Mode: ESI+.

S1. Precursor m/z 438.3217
83.049 ... 0.35 C5H7O+, 123.080 ... 0.24 C8H11O+, 191.107 ... 0.18 C12H15O2+, 207.175 ... 0.24 C14H23O+, 233.154 ... 0.38 C15H21O2+, 251.164 ... 0.26 C15H23O3+, 329.247 ... 0.18 C22H33O2+, 335.222 ... 1.00 C20H31O4+, 339.232 ... 0.20 C23H31O2+ (C2H13NO3 lost), 347.259 ... 0.49 C22H35O3+ (C3H9NO2 lost), 357.243 ... 0.23 C23H33O3+ (C2H11NO2 lost), 375.253 ... 0.50 C23H35O4+ (C2H9NO lost), 393.264 ... 0.63 C23H37O5+ (C2H7N lost), 397.236 ... 0.19
Best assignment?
Tentative composition C25H44NO5+. RT = 10.7 min

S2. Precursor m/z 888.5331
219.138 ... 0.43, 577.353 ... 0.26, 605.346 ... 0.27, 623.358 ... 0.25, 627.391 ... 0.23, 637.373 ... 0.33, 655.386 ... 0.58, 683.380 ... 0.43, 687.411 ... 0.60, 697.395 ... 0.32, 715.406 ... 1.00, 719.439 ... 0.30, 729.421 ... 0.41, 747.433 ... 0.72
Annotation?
Unknown. RT = 10.7 min

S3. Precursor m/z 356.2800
81.070 ... 0.25 C6H9+, 83.086 ... 0.30 C6H11+, 95.086 ... 0.22 C7H11+, 97.101 ... 0.57 C7H13+, 107.086 ... 0.21 C8H11+, 109.101 ... 0.27 C8H13+, 125.096 ... 0.30 C8H13O+, 140.107 ... 0.22 C8H14NO+, 142.123 ... 0.83 C8H16NO+, 186.112 ... 0.44 C9H16NO3+, 292.227 ... 0.42 C18H30NO2+ (C2H8O2 lost), 315.191 ... 0.93, 324.253 ... 0.30 C19H34NO3+ (CH4O lost), 356.281 ... 1.00 precursor
Which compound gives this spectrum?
Tentative composition C20H38NO4+. RT = 10.8 min

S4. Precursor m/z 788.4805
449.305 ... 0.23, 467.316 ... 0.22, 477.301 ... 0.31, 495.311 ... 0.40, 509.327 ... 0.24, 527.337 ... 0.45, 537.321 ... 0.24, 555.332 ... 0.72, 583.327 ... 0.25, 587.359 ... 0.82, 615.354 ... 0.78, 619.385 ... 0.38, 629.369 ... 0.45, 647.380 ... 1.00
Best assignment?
Not annotated. RT = 10.8 min

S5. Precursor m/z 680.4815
327.078 ... 0.14 C18H16O4P+, 383.141 ... 0.29 C22H24O4P+, 439.204 ... 0.55 C26H32O4P+, 495.266 ... 1.00 C30H40O4P+, 551.329 ... 0.49 C34H48O4P+, 607.392 ... 0.49 C38H56O4P+ (C4H11N lost), 663.455 ... 0.28 C42H64O4P+ (NH3 lost)
Best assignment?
[M+NH4]+ of C42H63O4P, probably Tris(2,4-di-tert-butylphenyl)phosphate, CC(C)(C)c1ccc(OP(=O)(Oc2ccc(C(C)(C)C)cc2C(C)(C)C)Oc2ccc(C(C)(C)C)cc2C(C)(C)C)c(C(C)(C)C)c1. Class: Organic phosphoric acids and derivatives. RT = 10.8 min.
Structure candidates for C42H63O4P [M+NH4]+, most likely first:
  Tris(2,4-di-tert-butylphenyl)phosphate, CC(C)(C)c1ccc(OP(=O)(Oc2ccc(C(C)(C)C)cc2C(C)(C)C)Oc2ccc(C(C)(C)C)cc2C(C)(C)C)c(C(C)(C)C)c1 (0.76)
  not listed (0.24)

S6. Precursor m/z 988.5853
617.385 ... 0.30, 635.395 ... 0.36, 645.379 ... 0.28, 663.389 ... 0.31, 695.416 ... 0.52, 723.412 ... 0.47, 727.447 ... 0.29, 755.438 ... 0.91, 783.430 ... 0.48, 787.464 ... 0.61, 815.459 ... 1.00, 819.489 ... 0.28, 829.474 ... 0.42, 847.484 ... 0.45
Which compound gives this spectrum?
Unknown. RT = 10.9 min

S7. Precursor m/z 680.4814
327.078 ... 0.12 C18H16O4P+, 383.141 ... 0.31 C22H24O4P+, 439.204 ... 0.55 C26H32O4P+, 495.266 ... 1.00 C30H40O4P+, 551.329 ... 0.51 C34H48O4P+, 607.392 ... 0.48 C38H56O4P+ (C4H11N lost), 663.455 ... 0.28 C42H64O4P+ (NH3 lost)
Which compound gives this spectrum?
[M+NH4]+ of C42H63O4P, probably Tris(2,4-di-tert-butylphenyl)phosphate, CC(C)(C)c1ccc(OP(=O)(Oc2ccc(C(C)(C)C)cc2C(C)(C)C)Oc2ccc(C(C)(C)C)cc2C(C)(C)C)c(C(C)(C)C)c1. Class: Organic phosphoric acids and derivatives. RT = 11.0 min.
Structure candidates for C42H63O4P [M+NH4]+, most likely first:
  Tris(2,4-di-tert-butylphenyl)phosphate, CC(C)(C)c1ccc(OP(=O)(Oc2ccc(C(C)(C)C)cc2C(C)(C)C)Oc2ccc(C(C)(C)C)cc2C(C)(C)C)c(C(C)(C)C)c1 (0.76)
  not listed (0.24)

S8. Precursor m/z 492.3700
83.049 ... 0.33 C5H7O+, 83.086 ... 0.10 C6H11+, 113.060 ... 0.25 C6H9O2+, 123.117 ... 0.15, 137.133 ... 0.11 C10H17+, 151.112 ... 0.10, 165.128 ... 0.18 C11H17O+, 193.123 ... 0.30 C12H17O2+, 211.133 ... 0.16 C12H19O3+, 307.227 ... 0.27 C19H31O3+, 347.259 ... 1.00 C22H35O3+, 421.310 ... 0.11 C29H41O2+ (H9NO3 lost), 457.330 ... 0.11 C29H45O4+ (H2O + NH3 lost), 475.342 ... 0.61 C29H47O5+ (NH3 lost)
Best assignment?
Tentative composition C29H50NO5+. RT = 11.0 min

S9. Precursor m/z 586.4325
99.080 ... 0.24 C6H11O+, 113.060 ... 0.17 C6H9O2+, 179.107 ... 0.15 C11H15O2+, 195.138 ... 0.17 C12H19O2+, 233.190 ... 0.16 C16H25O+, 261.185 ... 0.45 C17H25O2+, 275.164 ... 0.12 C17H23O3+, 279.195 ... 0.22 C17H27O3+, 289.180 ... 0.78 C18H25O3+, 307.190 ... 0.53 C18H27O4+, 325.202 ... 0.32 C18H29O5+, 409.259 ... 0.29, 423.275 ... 1.00, 441.285 ... 0.39 C24H41O7+
Best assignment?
Tentative composition C32H60NO8+. A better scan would help confirm this. RT = 11.1 min

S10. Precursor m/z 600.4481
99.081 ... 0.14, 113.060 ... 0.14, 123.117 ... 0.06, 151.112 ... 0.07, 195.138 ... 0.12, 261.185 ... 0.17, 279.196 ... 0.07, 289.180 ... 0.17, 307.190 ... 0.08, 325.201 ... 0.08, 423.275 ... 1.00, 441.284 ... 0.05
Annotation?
Fragments with one fitting formula: 113.060 C6H9O2+, 99.081 C6H11O+. RT = 11.1 min

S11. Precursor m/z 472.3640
113.060 ... 0.08 C6H9O2+, 135.117 ... 0.10, 149.133 ... 0.10 C11H17+, 153.091 ... 0.09 C9H13O2+, 173.133 ... 0.36 C13H17+, 181.086 ... 0.19 C10H13O3+, 191.143 ... 0.33 C13H19O+, 193.159 ... 0.12 C13H21O+, 219.138 ... 0.45 C14H19O2+, 221.154 ... 0.23 C14H21O2+, 237.149 ... 1.00 C14H21O3+, 239.164 ... 0.34 C14H23O3+, 255.159 ... 0.14 C14H23O4+, 355.248 ... 0.10 C20H35O5+
What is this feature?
Tentative composition C26H50NO6+. RT = 11.1 min

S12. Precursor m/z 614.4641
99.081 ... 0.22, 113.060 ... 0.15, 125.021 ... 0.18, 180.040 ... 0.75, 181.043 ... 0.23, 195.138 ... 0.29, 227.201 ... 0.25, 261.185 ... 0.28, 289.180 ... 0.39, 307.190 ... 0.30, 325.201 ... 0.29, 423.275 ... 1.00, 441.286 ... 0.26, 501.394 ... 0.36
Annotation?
Fragments with one fitting formula: 113.060 C6H9O2+, 99.081 C6H11O+. RT = 11.2 min

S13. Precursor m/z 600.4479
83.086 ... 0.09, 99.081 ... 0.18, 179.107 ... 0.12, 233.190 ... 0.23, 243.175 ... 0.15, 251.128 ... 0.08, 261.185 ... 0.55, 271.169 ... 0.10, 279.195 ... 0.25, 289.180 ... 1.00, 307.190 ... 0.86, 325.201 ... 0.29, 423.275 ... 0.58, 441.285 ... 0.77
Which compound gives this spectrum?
Formula candidates: C33H62NO8+ 0.82. Assuming C33H62NO8+: peaks explained: 441.285 C24H41O7+, 325.201 C18H29O5+, 307.190 C18H27O4+, 289.180 C18H25O3+, 279.195 C17H27O3+, 271.169 C18H23O2+, 261.185 C17H25O2+, 251.128 C14H19O4+, 243.175 C17H23O+, 233.190 C16H25O+, 179.107 C11H15O2+, 99.081 C6H11O+, 83.086 C6H11+. RT = 11.2 min

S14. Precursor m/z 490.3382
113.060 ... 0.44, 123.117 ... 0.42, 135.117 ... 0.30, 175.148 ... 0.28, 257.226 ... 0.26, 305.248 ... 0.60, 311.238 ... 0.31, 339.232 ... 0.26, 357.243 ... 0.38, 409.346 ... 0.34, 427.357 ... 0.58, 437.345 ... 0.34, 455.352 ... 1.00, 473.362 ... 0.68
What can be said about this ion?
Fragments with one fitting formula: 113.060 C6H9O2+. RT = 11.2 min

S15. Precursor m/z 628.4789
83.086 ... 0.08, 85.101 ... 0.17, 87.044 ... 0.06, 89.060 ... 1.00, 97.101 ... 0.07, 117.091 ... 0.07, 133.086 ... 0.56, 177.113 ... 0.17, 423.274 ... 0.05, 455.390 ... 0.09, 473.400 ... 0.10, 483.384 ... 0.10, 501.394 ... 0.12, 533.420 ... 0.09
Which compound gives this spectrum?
Fragments with one fitting formula: 133.086 C6H13O3+, 117.091 C6H13O2+, 97.101 C7H13+, 89.060 C4H9O2+, 87.044 C4H7O2+, 85.101 C6H13+, 83.086 C6H11+. Commonly read as 133.086 (polyethylene glycol unit), 89.060 (polyethylene glycol unit), though other structures fit. RT = 11.3 min

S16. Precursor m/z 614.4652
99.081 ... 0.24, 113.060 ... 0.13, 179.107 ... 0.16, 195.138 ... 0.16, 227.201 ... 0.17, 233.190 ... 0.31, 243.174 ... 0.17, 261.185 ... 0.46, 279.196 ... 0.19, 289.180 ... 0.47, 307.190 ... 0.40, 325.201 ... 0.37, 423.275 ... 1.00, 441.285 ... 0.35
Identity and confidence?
Fragments with one fitting formula: 113.060 C6H9O2+, 99.081 C6H11O+. Formula candidates: C34H64NO8+ 0.25. RT = 11.3 min

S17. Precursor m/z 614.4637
99.080 ... 0.25 C6H11O+, 113.060 ... 0.17 C6H9O2+, 151.112 ... 0.12, 179.107 ... 0.11 C11H15O2+, 195.138 ... 0.21 C12H19O2+, 233.190 ... 0.24 C16H25O+, 243.175 ... 0.13 C17H23O+, 261.185 ... 0.42 C17H25O2+, 279.195 ... 0.21 C17H27O3+, 289.180 ... 0.45 C18H25O3+, 307.190 ... 0.57 C18H27O4+, 325.201 ... 0.49 C18H29O5+, 423.274 ... 1.00, 441.285 ... 0.39 C24H41O7+
Best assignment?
Tentative composition C34H64NO8+. This ion alone may not settle the call. RT = 11.3 min

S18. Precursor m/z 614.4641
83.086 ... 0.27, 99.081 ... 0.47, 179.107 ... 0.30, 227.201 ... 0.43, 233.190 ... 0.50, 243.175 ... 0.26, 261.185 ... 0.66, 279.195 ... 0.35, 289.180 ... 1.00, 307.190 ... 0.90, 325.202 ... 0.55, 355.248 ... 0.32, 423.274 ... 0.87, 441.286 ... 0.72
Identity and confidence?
Formula candidates: C34H64NO8+ 0.82. Assuming C34H64NO8+: fragment formulas: 441.286 C24H41O7+, 355.248 C20H35O5+, 325.202 C18H29O5+, 307.190 C18H27O4+, 289.180 C18H25O3+, 279.195 C17H27O3+, 261.185 C17H25O2+, 243.175 C17H23O+, 233.190 C16H25O+, 227.201 C14H27O2+, 179.107 C11H15O2+, 99.081 C6H11O+, 83.086 C6H11+. RT = 11.4 min

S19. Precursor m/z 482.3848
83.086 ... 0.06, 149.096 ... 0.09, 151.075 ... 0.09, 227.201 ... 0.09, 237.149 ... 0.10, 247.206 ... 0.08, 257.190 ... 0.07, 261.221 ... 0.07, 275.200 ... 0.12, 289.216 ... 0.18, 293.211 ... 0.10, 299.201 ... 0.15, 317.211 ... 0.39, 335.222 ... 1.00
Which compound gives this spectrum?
Tentative composition C28H52NO5+. Much of the strong signal is not assigned to this ion. RT = 11.4 min

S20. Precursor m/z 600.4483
83.086 ... 0.49 C6H11+, 247.169 ... 0.55 C16H23O2+, 261.184 ... 0.53 C17H25O2+, 275.164 ... 0.41 C17H23O3+, 279.196 ... 0.49 C17H27O3+, 281.173 ... 0.46, 289.180 ... 0.74 C18H25O3+, 297.206 ... 0.45 C17H29O4+, 307.190 ... 0.58 C18H27O4+, 325.202 ... 0.40 C18H29O5+, 409.259 ... 0.40, 423.275 ... 0.56, 441.285 ... 1.00 C24H41O7+, 455.301 ... 0.37 C25H43O7+
Best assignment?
Ion C33H62NO8+, likely [M+NH4]+ of C33H58O8; structure open. RT = 11.5 min

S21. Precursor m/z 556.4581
123.117 ... 0.91, 151.112 ... 0.67, 183.138 ... 0.78 C11H19O2+, 239.237 ... 0.25 C16H31O+, 267.232 ... 0.27 C17H31O2+, 305.285 ... 0.22 C21H37O+, 323.294 ... 0.21 C21H39O2+, 387.364 ... 0.18, 405.375 ... 0.33 C27H49O2+, 415.358 ... 0.52, 433.368 ... 0.99, 447.388 ... 0.28, 455.255 ... 0.24, 465.395 ... 1.00 C29H53O4+ (C3H9NO2 lost)
Identity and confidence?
Tentative composition C32H62NO6+. RT = 11.5 min

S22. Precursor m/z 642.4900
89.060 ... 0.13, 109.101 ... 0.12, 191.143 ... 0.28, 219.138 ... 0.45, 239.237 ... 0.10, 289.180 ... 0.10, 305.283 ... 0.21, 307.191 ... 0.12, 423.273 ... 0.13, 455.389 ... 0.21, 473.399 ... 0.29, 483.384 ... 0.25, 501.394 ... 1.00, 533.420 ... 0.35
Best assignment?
Fragments with one fitting formula: 109.101 C8H13+, 89.060 C4H9O2+. RT = 11.5 min

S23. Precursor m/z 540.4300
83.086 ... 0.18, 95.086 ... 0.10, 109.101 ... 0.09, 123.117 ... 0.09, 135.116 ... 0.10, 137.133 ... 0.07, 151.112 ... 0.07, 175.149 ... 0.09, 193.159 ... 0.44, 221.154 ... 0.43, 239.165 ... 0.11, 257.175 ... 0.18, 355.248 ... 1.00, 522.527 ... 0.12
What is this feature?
Fragments with one fitting formula: 137.133 C10H17+, 109.101 C8H13+, 95.086 C7H11+, 83.086 C6H11+. RT = 11.5 min

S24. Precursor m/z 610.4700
99.081 ... 0.45 C6H11O+, 113.060 ... 0.27 C6H9O2+, 121.101 ... 0.41, 123.081 ... 0.67 C8H11O+, 151.112 ... 0.32, 207.138 ... 0.30 C13H19O2+, 219.139 ... 0.35 C14H19O2+, 257.190 ... 0.33 C18H25O+, 275.201 ... 0.41 C18H27O2+, 289.216 ... 0.33 C19H29O2+, 299.201 ... 0.87 C20H27O2+, 317.211 ... 1.00 C20H29O3+, 335.222 ... 0.67 C20H31O4+, 451.306 ... 0.38 C26H43O6+
Best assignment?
Tentative composition C35H64NO7+. RT = 11.5 min

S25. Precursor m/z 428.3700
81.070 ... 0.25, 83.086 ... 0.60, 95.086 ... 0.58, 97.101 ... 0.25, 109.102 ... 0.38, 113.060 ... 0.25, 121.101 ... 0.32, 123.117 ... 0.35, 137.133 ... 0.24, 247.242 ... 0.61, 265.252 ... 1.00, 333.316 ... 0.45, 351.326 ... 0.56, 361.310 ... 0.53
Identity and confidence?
Fragments with one fitting formula: 137.133 C10H17+, 113.060 C6H9O2+, 109.102 C8H13+, 97.101 C7H13+, 95.086 C7H11+, 83.086 C6H11+, 81.070 C6H9+. RT = 11.5 min

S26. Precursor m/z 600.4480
99.081 ... 0.29 C6H11O+, 233.190 ... 0.44 C16H25O+, 247.170 ... 0.98 C16H23O2+, 261.185 ... 0.65 C17H25O2+, 275.164 ... 0.39 C17H23O3+, 279.195 ... 0.52 C17H27O3+, 289.179 ... 0.51 C18H25O3+, 307.190 ... 1.00 C18H27O4+, 321.206 ... 0.36 C19H29O4+, 325.201 ... 0.42 C18H29O5+, 339.218 ... 0.35 C19H31O5+, 423.275 ... 0.64, 441.286 ... 0.46 C24H41O7+, 455.300 ... 0.28 C25H43O7+
Annotation?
Ion C33H62NO8+, likely [M+NH4]+ of C33H58O8; structure open. RT = 11.6 min

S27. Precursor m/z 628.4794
91.058 ... 0.52, 123.117 ... 0.53, 191.143 ... 0.52 C13H19O+, 219.138 ... 0.87 C14H19O2+, 261.185 ... 0.58 C17H25O2+, 277.289 ... 0.79 C20H37+, 285.010 ... 0.49, 289.180 ... 0.52 C18H25O3+, 355.071 ... 0.69, 455.301 ... 0.51 C25H43O7+, 455.388 ... 0.52, 473.398 ... 0.50, 483.383 ... 0.58 C32H51O3+, 501.394 ... 1.00 C32H53O4+
Which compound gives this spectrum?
Ion C35H66NO8+, likely [M+NH4]+ of C35H62O8; structure open. A better scan would help confirm this. RT = 11.6 min

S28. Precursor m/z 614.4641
83.086 ... 0.35 C6H11+, 99.081 ... 0.14 C6H11O+, 123.117 ... 0.19, 143.107 ... 0.17 C8H15O2+, 227.201 ... 0.20 C14H27O2+, 233.190 ... 0.12 C16H25O+, 261.185 ... 0.84 C17H25O2+, 279.195 ... 0.48 C17H27O3+, 289.180 ... 1.00 C18H25O3+, 307.190 ... 0.54 C18H27O4+, 311.221 ... 0.15 C18H31O4+, 321.206 ... 0.51 C19H29O4+, 423.274 ... 0.81, 455.301 ... 0.68 C25H43O7+
What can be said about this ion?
Ion C34H64NO8+, likely [M+NH4]+ of C34H60O8; structure open. A better scan would help confirm this. RT = 11.6 min

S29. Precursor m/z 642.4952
83.086 ... 0.43 C6H11+, 109.101 ... 0.34 C8H13+, 123.117 ... 0.39, 151.112 ... 0.40, 277.288 ... 0.38 C20H37+, 423.274 ... 0.44, 437.379 ... 0.29, 455.389 ... 1.00, 473.399 ... 0.87, 483.384 ... 0.65, 501.395 ... 0.83, 515.406 ... 0.33, 533.421 ... 0.79 C33H57O5+, 565.448 ... 0.33 C34H61O6+ (C2H7NO2 lost)
Best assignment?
The ion is C36H68NO8+. RT = 11.7 min

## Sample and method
Source given for the study: environmental samples
MS platform: Q Exactive
Study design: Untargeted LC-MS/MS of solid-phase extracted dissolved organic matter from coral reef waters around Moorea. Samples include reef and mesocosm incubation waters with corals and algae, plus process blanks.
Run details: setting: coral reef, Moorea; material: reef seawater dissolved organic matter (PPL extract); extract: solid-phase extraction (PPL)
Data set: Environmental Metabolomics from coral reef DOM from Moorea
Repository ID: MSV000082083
